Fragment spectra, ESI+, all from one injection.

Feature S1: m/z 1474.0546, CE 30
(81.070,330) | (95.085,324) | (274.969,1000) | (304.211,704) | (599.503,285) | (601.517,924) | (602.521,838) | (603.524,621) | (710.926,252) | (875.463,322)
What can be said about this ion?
Low-mass fragments fit 95.085 C7H11+, 81.070 C6H9+. Observed at 9.6 min.

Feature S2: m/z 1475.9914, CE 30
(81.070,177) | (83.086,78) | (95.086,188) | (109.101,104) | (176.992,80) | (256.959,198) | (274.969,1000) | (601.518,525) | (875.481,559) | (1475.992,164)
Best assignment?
Tentative composition C81H146NaO17P2+. Likely class: Glycerophospholipids. Confidence 0.71. Observed at 9.6 min.
Peak formulas, by exact mass: m/z 81.070 C6H9+; m/z 83.086 C6H11+; m/z 95.086 C7H11+; m/z 109.101 C8H13+; m/z 176.992 C3H7NaO5P+; m/z 256.959 C3H8NaO8P2+; m/z 274.969 C3H10NaO9P2+; m/z 1475.992 C81H146NaO17P2+ (precursor)

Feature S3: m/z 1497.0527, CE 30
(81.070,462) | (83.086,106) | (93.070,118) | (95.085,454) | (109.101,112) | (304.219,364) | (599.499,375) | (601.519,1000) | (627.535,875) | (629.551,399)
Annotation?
Tentative composition C83H152NO17P2+. Some main peaks are unassigned, so the spectrum may be mixed. Observed at 9.6 min.

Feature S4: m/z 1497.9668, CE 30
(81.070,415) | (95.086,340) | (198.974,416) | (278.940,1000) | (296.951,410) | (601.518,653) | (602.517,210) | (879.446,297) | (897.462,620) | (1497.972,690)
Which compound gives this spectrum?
Low-mass fragments fit 95.086 C7H11+, 81.070 C6H9+. The spectrum may be mixed. Observed at 9.6 min.

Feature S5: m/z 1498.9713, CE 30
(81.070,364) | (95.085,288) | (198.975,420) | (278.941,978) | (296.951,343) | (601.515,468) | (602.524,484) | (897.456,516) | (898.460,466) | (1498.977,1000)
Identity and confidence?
Low-mass fragments fit 95.085 C7H11+, 81.070 C6H9+. The spectrum may be mixed. Observed at 9.6 min.

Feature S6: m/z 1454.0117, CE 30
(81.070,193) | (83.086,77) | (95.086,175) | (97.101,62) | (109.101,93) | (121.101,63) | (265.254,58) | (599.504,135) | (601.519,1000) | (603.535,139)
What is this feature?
Ion formula C81H147O17P2+; adduct and structure open. Some main peaks are unassigned, so the spectrum may be mixed. Observed at 9.6 min.

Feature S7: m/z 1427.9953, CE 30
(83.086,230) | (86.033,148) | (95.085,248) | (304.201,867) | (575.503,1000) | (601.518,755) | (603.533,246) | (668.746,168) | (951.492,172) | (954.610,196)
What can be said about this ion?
Tentative composition C79H145O17P2+. Some main peaks are unassigned, so the spectrum may be mixed. Observed at 9.6 min.

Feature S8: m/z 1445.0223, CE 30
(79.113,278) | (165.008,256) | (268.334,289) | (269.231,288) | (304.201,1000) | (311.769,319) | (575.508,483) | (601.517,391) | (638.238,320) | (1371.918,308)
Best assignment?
Tentative composition C79H148NO17P2+. Some main peaks are unassigned, so the spectrum may be mixed. Observed at 9.6 min.

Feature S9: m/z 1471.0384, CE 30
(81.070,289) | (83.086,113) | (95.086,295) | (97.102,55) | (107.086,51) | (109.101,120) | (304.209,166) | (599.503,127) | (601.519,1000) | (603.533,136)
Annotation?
Ion formula C81H150NO17P2+; adduct and structure open. Some main peaks are unassigned, so the spectrum may be mixed. Observed at 9.6 min.

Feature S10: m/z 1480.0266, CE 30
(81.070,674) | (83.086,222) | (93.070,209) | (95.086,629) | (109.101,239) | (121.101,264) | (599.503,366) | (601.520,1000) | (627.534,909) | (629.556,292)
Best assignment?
Tentative composition C83H149O17P2+. Confidence 0.67. Observed at 9.6 min.
Peak formulas, by exact mass: m/z 81.070 C6H9+; m/z 83.086 C6H11+; m/z 93.070 C7H9+; m/z 95.086 C7H11+; m/z 109.101 C8H13+; m/z 121.101 C9H13+

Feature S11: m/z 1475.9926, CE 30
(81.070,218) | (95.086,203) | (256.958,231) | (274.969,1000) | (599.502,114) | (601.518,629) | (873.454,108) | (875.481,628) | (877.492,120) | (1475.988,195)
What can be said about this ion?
Tentative composition C81H146NaO17P2+. Likely class: Glycerophospholipids. Confidence 0.71. Observed at 9.6 min.
Peak formulas, by exact mass: m/z 81.070 C6H9+; m/z 95.086 C7H11+; m/z 256.958 C3H8NaO8P2+; m/z 274.969 C3H10NaO9P2+; m/z 1475.988 C81H146NaO17P2+ (precursor)

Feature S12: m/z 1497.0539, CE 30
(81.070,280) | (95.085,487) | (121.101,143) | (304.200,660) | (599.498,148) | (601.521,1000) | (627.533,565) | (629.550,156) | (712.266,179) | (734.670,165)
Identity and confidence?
Tentative composition C83H152NO17P2+. A better scan would help confirm this. Some main peaks are unassigned, so the spectrum may be mixed. Observed at 9.7 min.

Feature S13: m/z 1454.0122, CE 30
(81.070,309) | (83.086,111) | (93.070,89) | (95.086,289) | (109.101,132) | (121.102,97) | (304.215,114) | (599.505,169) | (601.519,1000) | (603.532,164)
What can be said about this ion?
Ion formula C81H147O17P2+; adduct and structure open. Some main peaks are unassigned, so the spectrum may be mixed. Observed at 9.7 min.

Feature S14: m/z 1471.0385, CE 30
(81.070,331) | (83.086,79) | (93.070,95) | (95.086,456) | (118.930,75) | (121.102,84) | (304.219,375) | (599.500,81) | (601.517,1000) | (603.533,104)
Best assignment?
Ion formula C81H150NO17P2+; adduct and structure open. Likely class: Glycerophospholipids. Confidence 0.95. Observed at 9.7 min.
Peak formulas, by exact mass: m/z 81.070 C6H9+; m/z 83.086 C6H11+; m/z 93.070 C7H9+; m/z 95.086 C7H11+; m/z 121.102 C9H13+

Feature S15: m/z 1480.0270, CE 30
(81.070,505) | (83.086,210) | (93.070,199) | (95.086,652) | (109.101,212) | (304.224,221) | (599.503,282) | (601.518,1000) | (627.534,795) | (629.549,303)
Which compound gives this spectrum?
Tentative composition C83H149O17P2+. Some main peaks are unassigned, so the spectrum may be mixed. Observed at 9.7 min.

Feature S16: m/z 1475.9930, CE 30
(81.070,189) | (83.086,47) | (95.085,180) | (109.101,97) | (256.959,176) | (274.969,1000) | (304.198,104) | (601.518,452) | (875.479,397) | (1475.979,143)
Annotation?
Tentative composition C81H146NaO17P2+. Likely class: Glycerophospholipids. Confidence 0.71. Observed at 9.7 min.
Peak formulas, by exact mass: m/z 81.070 C6H9+; m/z 83.086 C6H11+; m/z 95.085 C7H11+; m/z 109.101 C8H13+; m/z 256.959 C3H8NaO8P2+; m/z 274.969 C3H10NaO9P2+; m/z 1475.979 C81H146NaO17P2+ (precursor)

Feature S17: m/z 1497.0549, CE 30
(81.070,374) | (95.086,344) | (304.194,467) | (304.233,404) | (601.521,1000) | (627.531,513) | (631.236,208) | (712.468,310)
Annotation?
Tentative composition C83H152NO17P2+. Some main peaks are unassigned, so the spectrum may be mixed. Observed at 9.7 min.

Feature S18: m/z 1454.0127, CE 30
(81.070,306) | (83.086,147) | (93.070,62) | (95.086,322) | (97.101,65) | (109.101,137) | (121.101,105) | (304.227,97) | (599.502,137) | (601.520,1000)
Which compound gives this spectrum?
Ion formula C81H147O17P2+; adduct and structure open. Some main peaks are unassigned, so the spectrum may be mixed. Observed at 9.7 min.

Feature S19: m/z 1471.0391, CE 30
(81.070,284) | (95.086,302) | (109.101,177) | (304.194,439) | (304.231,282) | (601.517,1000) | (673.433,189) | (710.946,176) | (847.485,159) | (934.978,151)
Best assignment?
Tentative composition C81H150NO17P2+. Some main peaks are unassigned, so the spectrum may be mixed. Observed at 9.7 min.

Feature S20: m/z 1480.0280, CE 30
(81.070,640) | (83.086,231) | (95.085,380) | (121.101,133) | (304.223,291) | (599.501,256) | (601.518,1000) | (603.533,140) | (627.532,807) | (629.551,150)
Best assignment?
Tentative composition C83H149O17P2+. Some main peaks are unassigned, so the spectrum may be mixed. Observed at 9.7 min.

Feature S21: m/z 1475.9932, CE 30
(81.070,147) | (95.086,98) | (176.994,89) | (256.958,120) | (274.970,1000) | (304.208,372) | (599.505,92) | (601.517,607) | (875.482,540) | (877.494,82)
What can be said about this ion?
A weak lead: CL 72:6, C81H146O17P2, [M+Na]+. Confidence 0.57. Observed at 9.7 min.
Peak formulas, by exact mass: m/z 81.070 C6H9+; m/z 95.086 C7H11+; m/z 256.958 C3H8NaO8P2+; m/z 274.970 C3H10NaO9P2+

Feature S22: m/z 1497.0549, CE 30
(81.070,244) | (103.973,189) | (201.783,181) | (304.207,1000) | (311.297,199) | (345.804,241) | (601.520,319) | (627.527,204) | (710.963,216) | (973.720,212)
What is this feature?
Tentative composition C83H152NO17P2+. Observed at 9.7 min.

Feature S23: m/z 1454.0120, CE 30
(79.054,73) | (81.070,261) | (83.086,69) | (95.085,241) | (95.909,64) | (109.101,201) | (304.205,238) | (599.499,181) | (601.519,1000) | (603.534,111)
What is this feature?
Tentative composition C81H147O17P2+. Another ion of the same compound would help confirm this. Some main peaks are unassigned, so the spectrum may be mixed. Observed at 9.7 min.

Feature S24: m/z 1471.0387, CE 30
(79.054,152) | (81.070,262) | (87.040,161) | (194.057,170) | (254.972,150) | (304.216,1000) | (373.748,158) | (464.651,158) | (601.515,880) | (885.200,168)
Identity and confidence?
A weak lead: CL 72:6, C81H146O17P2, [M+NH4]+. A better scan would help confirm this. Confidence 0.69. Observed at 9.7 min.
Peak formulas, by exact mass: m/z 79.054 C6H7+; m/z 81.070 C6H9+; m/z 194.057 C6H13NO4P+

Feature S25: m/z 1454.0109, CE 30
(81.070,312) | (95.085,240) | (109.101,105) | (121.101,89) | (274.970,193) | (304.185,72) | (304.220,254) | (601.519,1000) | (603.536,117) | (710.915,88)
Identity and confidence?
Tentative composition C81H147O17P2+. A better scan would help confirm this. Some main peaks are unassigned, so the spectrum may be mixed. Observed at 9.8 min.

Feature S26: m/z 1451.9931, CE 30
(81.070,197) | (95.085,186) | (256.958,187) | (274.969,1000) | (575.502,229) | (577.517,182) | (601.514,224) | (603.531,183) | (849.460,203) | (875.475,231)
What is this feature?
Tentative composition C79H146NaO17P2+. Another ion of the same compound would help confirm this. Observed at 9.8 min.

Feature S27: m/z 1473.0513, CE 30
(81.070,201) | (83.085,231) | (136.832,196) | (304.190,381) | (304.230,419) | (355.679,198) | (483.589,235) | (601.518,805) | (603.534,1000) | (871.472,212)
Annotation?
Ion formula C81H152NO17P2+; adduct and structure open. Some main peaks are unassigned, so the spectrum may be mixed. Observed at 9.8 min.

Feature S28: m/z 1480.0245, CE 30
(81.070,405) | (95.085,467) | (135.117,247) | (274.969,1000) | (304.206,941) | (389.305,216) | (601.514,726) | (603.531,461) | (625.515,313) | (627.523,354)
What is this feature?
Tentative composition C83H149O17P2+. Another ion of the same compound would help confirm this. Observed at 9.8 min.

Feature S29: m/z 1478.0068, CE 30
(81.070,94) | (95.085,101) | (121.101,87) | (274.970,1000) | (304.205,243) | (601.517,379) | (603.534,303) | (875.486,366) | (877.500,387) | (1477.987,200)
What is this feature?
Tentative composition C81H148NaO17P2+. Observed at 9.8 min.

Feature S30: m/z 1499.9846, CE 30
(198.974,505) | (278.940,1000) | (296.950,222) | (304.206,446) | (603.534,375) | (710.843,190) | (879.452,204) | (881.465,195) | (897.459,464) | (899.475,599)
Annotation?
No annotation. Observed at 9.8 min.

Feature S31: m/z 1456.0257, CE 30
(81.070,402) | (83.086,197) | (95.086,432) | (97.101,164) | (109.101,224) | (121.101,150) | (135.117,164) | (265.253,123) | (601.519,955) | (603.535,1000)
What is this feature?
Ion formula C81H149O17P2+; adduct and structure open. Likely class: Glycerophospholipids. Confidence 0.96. Observed at 9.8 min.
Peak formulas, by exact mass: m/z 81.070 C6H9+; m/z 83.086 C6H11+; m/z 95.086 C7H11+; m/z 97.101 C7H13+; m/z 109.101 C8H13+; m/z 121.101 C9H13+; m/z 135.117 C10H15+; m/z 265.253 C18H33O+

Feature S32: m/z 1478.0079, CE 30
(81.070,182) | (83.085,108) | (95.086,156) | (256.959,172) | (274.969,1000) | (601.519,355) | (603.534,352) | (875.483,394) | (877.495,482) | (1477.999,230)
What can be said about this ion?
A weak lead: CL 72:5, C81H148O17P2, [M+Na]+. Confidence 0.56. Observed at 9.9 min.
Peak formulas, by exact mass: m/z 81.070 C6H9+; m/z 83.085 C6H11+; m/z 95.086 C7H11+; m/z 256.959 C3H8NaO8P2+; m/z 274.969 C3H10NaO9P2+; m/z 1477.999 C81H148NaO17P2+ (precursor)

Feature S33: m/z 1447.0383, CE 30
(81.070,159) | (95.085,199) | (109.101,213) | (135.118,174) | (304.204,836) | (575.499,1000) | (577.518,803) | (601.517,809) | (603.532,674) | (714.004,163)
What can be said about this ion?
Tentative composition C79H150NO17P2+. Some main peaks are unassigned, so the spectrum may be mixed. Observed at 9.9 min.

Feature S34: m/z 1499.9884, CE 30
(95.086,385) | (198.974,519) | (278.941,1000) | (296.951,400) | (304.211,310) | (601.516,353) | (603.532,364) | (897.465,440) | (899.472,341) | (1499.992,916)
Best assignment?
Low-mass fragments fit 95.086 C7H11+. Observed at 9.9 min.

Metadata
Species: Homo sapiens
Mass spectrometer: Thermo Q Exactive HF hybrid Orbitrap
Study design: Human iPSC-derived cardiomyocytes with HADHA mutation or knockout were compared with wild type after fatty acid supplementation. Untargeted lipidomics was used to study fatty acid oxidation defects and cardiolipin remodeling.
Material: iPSC-derived cardiomyocytes
Genotype: HADHA mutant
Time: 12 days
Mass range: highmz
Treatment: fatty acid supplementation
Method: reversed phase C18, positive mode
Project: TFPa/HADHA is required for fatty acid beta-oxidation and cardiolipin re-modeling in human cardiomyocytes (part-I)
